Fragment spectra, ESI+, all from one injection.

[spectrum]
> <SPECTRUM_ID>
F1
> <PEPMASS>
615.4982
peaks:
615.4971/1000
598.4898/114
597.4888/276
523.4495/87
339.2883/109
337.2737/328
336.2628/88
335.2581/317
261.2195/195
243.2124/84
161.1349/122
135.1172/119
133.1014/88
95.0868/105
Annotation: Precursor loses H2O to 597.4888. Fragments with one fitting formula: 161.1349 C12H17+, 95.0868 C7H11+. No formula scored well. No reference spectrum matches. RT 591 s.

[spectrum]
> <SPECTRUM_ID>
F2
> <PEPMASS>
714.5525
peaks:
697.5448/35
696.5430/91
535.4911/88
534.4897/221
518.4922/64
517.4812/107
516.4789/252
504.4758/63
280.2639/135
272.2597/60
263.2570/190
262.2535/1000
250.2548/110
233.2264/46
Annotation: A weak lead: HexCer 34:2;O3, C40H75NO9, [M+H]+. Estimated probability 0.53. RT 592 s.
Assigned peaks: m/z 233.2264 C17H29+; m/z 250.2548 C17H32N+; m/z 262.2535 C18H32N+; m/z 272.2597 C16H34NO2+; m/z 280.2639 C18H34NO+; m/z 516.4789 C34H62NO2+; m/z 534.4897 C34H64NO3+; m/z 696.5430 C40H74NO8+ (loss of H2O)

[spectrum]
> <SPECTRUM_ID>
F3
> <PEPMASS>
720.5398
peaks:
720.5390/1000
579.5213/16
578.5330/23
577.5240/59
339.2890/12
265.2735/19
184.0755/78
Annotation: Precursor loses C2H8NO4P to 579.5213. Ranked ion formulas (unconfirmed): C40H75NNaO8+ (score 0.12, explains 87%). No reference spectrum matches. RT 609 s.

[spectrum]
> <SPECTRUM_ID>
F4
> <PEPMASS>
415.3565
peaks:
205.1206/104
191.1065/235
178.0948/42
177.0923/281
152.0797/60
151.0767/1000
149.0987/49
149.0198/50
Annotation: Ranked ion formulas (unconfirmed): C28H47O2+ (score 0.29, explains 47%). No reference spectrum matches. RT 612 s.

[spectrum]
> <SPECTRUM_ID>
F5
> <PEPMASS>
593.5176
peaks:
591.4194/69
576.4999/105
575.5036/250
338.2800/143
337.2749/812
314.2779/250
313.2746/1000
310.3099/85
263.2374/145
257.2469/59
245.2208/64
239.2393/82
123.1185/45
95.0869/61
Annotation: Tentative composition C37H69O5+. RT 633 s.
Assigned peaks: m/z 95.0869 C7H11+; m/z 123.1185 C9H15+; m/z 239.2393 C16H31O+; m/z 263.2374 C18H31O+; m/z 313.2746 C19H37O3+; m/z 337.2749 C21H37O3+; m/z 575.5036 C37H67O4+ (loss of H2O)

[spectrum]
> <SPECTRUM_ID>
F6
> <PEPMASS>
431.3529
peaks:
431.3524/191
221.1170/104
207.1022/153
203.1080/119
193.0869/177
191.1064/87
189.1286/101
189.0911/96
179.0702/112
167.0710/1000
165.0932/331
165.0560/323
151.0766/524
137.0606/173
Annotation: Ion C28H47O3+, likely [M+H]+ of C28H46O3; structure open. Estimated probability 0.71. RT 639 s.
Assigned peaks: m/z 137.0606 C8H9O2+; m/z 151.0766 C9H11O2+; m/z 165.0560 C9H9O3+; m/z 165.0932 C10H13O2+; m/z 167.0710 C9H11O3+; m/z 179.0702 C10H11O3+; m/z 189.0911 C12H13O2+; m/z 189.1286 C13H17O+; m/z 193.0869 C11H13O3+; m/z 203.1080 C13H15O2+; m/z 207.1022 C12H15O3+; m/z 221.1170 C13H17O3+; m/z 431.3524 C28H47O3+ precursor
Candidates for C28H46O3 [M+H]+, with the chance of each: CC1=C(C)C2=C(CCC(C)(CCCC(C)CCCC(C)CCCC(C)C)O2)C(=O)C1=O: 11%; CC(=CCC1=C(O)C(C)=C(C)C(=O)C1=O)CCCC(C)CCCC(C)CCCC(C)C: 6%; Cc1c(O)cc2c(c1C)OC(C)(CCCC(C)CCCC(C)CCCC(C)C)CC2=O: 5%; Cc1c(O)cc2c(c1C=O)OC(C)(CCCC(C)CCCC(C)CCCC(C)C)CC2: 3%; none of these: 75%

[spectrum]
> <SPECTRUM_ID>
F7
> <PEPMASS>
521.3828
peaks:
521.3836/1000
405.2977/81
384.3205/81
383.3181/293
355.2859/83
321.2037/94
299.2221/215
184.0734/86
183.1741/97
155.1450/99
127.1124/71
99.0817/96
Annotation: Ion C29H54NaO6+, likely [M+Na]+ of C29H54O6; structure open. This scan alone may not settle the call. Estimated probability 0.92. RT 644 s.
Assigned peaks: m/z 99.0817 C6H11O+; m/z 127.1124 C8H15O+; m/z 155.1450 C10H19O+; m/z 321.2037 C17H30NaO4+; m/z 405.2977 C23H42NaO4+; m/z 521.3836 C29H54NaO6+ precursor

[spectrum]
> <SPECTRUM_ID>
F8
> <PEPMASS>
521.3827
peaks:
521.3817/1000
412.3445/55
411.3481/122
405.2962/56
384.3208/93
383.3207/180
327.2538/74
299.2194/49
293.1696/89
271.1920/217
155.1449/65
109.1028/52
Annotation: Tentative composition C29H54NaO6+. RT 645 s.
Assigned peaks: m/z 109.1028 C8H13+; m/z 155.1449 C10H19O+; m/z 299.2194 C15H32NaO4+; m/z 383.3207 C23H43O4+; m/z 521.3817 C29H54NaO6+ precursor

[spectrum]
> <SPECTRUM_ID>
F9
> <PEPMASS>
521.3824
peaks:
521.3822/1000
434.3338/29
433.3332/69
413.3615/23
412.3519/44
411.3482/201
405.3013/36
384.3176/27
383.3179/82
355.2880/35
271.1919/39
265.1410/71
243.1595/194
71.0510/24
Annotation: Tentative composition C29H54NaO6+. RT 649 s.
Assigned peaks: m/z 265.1410 C13H22NaO4+; m/z 355.2880 C21H39O4+; m/z 405.3013 C23H42NaO4+; m/z 521.3822 C29H54NaO6+ precursor

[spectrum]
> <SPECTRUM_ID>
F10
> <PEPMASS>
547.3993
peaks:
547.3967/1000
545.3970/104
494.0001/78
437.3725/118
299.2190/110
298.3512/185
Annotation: The ion is C31H56NaO6+. This scan alone may not settle the call. RT 649 s.

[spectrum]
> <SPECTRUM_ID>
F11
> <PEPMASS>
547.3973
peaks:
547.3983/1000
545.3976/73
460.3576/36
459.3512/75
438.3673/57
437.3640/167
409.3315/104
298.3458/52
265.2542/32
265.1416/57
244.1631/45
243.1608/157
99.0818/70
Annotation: Tentative composition C31H56NaO6+. RT 651 s.
Assigned peaks: m/z 99.0818 C6H11O+; m/z 243.1608 C13H23O4+; m/z 265.1416 C13H22NaO4+; m/z 547.3983 C31H56NaO6+ precursor

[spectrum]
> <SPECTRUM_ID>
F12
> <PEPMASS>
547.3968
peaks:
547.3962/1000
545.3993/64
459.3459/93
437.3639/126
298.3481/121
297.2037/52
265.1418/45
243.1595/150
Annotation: Tentative composition C31H56NaO6+. RT 654 s.
Assigned peaks: m/z 265.1418 C13H22NaO4+; m/z 297.2037 C15H30NaO4+; m/z 459.3459 C27H48NaO4+ (loss of C4H8O2); m/z 547.3962 C31H56NaO6+ precursor

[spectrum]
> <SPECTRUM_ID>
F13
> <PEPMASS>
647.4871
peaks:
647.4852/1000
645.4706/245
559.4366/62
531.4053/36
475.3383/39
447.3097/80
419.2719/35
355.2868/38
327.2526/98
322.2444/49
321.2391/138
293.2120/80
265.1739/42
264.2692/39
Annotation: Tentative composition C37H68NaO7+. RT 665 s.

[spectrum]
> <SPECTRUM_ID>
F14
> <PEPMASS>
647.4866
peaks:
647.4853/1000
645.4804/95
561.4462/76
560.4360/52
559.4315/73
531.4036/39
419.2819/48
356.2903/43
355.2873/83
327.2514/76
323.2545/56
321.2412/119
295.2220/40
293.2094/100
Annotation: Tentative composition C37H68NaO7+. Estimated probability 0.76. RT 667 s.
Assigned peaks: m/z 293.2094 C16H30NaO3+; m/z 321.2412 C18H34NaO3+; m/z 327.2514 C17H36NaO4+; m/z 419.2819 C23H40NaO5+; m/z 531.4036 C31H56NaO5+; m/z 647.4853 C37H68NaO7+ precursor

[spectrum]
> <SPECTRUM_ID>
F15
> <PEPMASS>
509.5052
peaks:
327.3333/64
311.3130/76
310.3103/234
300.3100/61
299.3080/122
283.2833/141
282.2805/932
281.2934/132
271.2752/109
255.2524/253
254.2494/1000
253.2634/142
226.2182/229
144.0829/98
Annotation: [M+H]+ of C32H64N2O2; a weak lead is N-[2-(tetradecanoylamino)ethyl]hexadecanamide, CCCCCCCCCCCCCCCC(=O)NCCNC(=O)CCCCCCCCCCCCC or something close to it. Estimated probability 0.50. RT 670 s.
Assigned peaks: m/z 226.2182 C14H28NO+; m/z 254.2494 C16H32NO+; m/z 271.2752 C16H35N2O+; m/z 282.2805 C18H36NO+; m/z 299.3080 C18H39N2O+; m/z 310.3103 C20H40NO+
Candidates for C32H64N2O2 [M+H]+, with the chance of each: N-[2-(tetradecanoylamino)ethyl]hexadecanamide, CCCCCCCCCCCCCCCC(=O)NCCNC(=O)CCCCCCCCCCCCC: 50%; none of these: 50%

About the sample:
Source given for the study: food metagenome
Mass spectrometer: maXis
Study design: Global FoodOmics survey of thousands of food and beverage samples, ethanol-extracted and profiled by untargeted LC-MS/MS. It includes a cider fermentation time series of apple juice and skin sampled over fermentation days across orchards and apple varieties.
Material: food
Extract: ethanol-water
Method: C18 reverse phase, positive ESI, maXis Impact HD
Study: GFOP - Food - Plate1-26;28
